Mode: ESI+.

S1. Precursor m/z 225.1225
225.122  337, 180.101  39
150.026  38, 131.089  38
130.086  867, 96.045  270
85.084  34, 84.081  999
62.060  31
The ion is C11H17N2O3+. Confidence 1.00. Elutes at 1.3 min.
Peak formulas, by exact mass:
- 84.081 C5H10N+
- 96.045 C5H6NO+
- 130.086 C6H12NO2+ (loss of C5H5NO)
- 225.122 C11H17N2O3+ precursor
Ranked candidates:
- 2-amino-6-(3-hydroxypyridin-1-ium-1-yl)hexanoic acid, NC(CCCC[n+]1cccc(O)c1)C(=O)O as [M]+ 0.30
- NC(CCCCn1ccc(=O)cc1)C(=O)O as [M+H]+ (in silico) 0.04
- other 0.66

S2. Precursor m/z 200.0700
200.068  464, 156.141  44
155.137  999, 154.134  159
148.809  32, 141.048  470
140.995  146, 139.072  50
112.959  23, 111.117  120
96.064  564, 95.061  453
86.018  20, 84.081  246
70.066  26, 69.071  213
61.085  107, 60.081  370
Fragments with one fitting formula: 95.061 C5H7N2+, 69.071 C5H9+, 60.081 C3H10N+. Elutes at 1.3 min.

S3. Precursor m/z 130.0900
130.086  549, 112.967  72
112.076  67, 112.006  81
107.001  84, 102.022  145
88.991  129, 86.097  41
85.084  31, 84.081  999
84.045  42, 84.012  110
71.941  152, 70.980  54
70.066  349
No annotation. Elutes at 1.3 min.

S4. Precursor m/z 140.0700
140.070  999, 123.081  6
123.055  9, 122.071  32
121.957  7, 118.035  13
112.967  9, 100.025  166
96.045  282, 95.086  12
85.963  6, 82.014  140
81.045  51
The ion is C7H10NO2+. Elutes at 1.3 min.

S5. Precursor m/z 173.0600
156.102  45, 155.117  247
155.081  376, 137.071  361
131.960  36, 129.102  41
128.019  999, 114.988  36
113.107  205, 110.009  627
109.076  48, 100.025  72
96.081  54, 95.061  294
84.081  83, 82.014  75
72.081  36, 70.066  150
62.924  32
Fragments with one fitting formula: 96.081 C6H10N+, 95.061 C5H7N2+, 84.081 C5H10N+, 70.066 C4H8N+. Elutes at 1.3 min.

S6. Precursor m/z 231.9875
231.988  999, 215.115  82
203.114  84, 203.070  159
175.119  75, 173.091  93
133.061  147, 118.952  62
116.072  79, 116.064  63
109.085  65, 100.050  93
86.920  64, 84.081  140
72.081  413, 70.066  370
No annotation. Elutes at 1.3 min.

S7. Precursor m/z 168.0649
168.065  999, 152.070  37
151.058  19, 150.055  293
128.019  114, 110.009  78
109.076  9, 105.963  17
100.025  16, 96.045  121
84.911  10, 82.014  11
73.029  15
Best ion formula, uncertain: C8H10NO3+. Confidence 0.51. Elutes at 1.4 min.
Peak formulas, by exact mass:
- 73.029 C3H5O2+ (loss of C5H5NO)
- 96.045 C5H6NO+ (loss of C3H4O2)
- 150.055 C8H8NO2+ (loss of H2O)
- 168.065 C8H10NO3+ precursor

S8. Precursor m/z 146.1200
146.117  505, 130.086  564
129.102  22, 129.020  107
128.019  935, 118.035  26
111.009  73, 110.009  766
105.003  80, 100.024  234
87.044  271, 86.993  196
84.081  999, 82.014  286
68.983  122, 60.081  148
The ion is C7H16NO2+. Much of the strong signal is not assigned to this ion. Elutes at 1.3 min.

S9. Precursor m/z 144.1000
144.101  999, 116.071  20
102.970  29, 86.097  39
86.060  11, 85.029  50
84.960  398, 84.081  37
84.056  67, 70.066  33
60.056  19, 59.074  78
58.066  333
Best ion formula, uncertain: C7H14NO2+. Confidence 0.90. Elutes at 1.4 min.
Peak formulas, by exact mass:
- 58.066 C3H8N+ (loss of C4H6O2)
- 70.066 C4H8N+ (loss of C3H6O2)
- 84.081 C5H10N+ (loss of C2H4O2)
- 85.029 C4H5O2+ (loss of C3H9N)
- 86.097 C5H12N+ (loss of C2H2O2)
- 116.071 C5H10NO2+ (loss of C2H4)
- 144.101 C7H14NO2+ precursor

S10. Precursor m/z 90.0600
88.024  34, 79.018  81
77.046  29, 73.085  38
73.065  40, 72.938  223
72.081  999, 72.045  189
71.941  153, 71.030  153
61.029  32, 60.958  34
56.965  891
No annotation. Elutes at 1.4 min.

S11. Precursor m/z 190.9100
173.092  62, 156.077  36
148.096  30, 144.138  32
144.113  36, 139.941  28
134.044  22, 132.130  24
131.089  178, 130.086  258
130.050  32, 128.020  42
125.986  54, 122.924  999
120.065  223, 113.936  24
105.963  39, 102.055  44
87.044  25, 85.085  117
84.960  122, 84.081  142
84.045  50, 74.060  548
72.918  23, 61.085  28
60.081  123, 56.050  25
Likely inorganic or metal-containing ion. A better scan would help confirm this. Confidence 0.75. Elutes at 1.4 min.

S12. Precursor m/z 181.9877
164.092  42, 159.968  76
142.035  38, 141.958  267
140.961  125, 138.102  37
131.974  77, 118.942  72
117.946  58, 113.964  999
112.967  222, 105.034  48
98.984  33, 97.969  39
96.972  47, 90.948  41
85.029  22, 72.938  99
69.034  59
Likely inorganic or metal-containing ion. Confidence 0.80. Elutes at 1.3 min.

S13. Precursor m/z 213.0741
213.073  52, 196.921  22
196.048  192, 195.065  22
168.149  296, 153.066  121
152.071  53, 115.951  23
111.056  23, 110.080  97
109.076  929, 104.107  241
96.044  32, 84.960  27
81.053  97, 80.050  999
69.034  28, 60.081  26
Tentatively Arginine, NC(N)=NCCCC(N)C(=O)O (C6H14N4O2, [M+K]+). This ion alone may not settle the call. Confidence 0.63. Elutes at 1.3 min.
Peak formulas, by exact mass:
- 80.050 C5H6N+
- 104.107 C5H14NO+
- 109.076 C6H9N2+
- 196.048 C6H11KN3O2+ (loss of NH3)
- 213.073 C6H14KN4O2+ precursor

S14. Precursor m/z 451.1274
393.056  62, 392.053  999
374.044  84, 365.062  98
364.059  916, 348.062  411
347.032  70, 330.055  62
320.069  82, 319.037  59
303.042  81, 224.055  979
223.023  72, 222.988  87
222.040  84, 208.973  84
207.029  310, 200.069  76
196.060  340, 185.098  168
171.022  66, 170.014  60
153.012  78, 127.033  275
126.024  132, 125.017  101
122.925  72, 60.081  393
Formula candidates: C19H23N4O7S+ (90% of fragment height). Fragments with one fitting formula: 60.081 C3H10N+. Elutes at 1.4 min.

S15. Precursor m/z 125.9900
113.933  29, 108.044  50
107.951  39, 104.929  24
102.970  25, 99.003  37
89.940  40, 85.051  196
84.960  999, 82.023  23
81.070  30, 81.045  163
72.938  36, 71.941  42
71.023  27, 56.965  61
Likely inorganic or metal-containing ion. Confidence 0.80. Elutes at 1.3 min.

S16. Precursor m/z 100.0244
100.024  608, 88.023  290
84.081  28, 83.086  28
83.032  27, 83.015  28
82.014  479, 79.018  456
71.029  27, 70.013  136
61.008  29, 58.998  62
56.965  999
Mass differences fit H2O to 82.014, CH2O to 70.013. Elutes at 1.3 min.

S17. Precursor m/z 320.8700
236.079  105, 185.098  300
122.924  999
Likely inorganic or metal-containing ion. A better scan would help confirm this. Confidence 0.73. Elutes at 1.3 min.

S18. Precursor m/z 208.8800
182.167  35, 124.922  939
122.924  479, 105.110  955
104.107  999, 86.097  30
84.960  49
Likely inorganic or metal-containing ion. A better scan would help confirm this. Confidence 0.78. Elutes at 1.3 min.

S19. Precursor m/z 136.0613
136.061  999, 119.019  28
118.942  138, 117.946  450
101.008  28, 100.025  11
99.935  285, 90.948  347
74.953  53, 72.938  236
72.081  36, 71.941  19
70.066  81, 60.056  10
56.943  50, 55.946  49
Likely inorganic or metal-containing ion. Confidence 0.80. Elutes at 1.2 min.

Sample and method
Listed for the study as a whole: Bacteria, Fungi
Acquired on: Q Exactive Plus
Run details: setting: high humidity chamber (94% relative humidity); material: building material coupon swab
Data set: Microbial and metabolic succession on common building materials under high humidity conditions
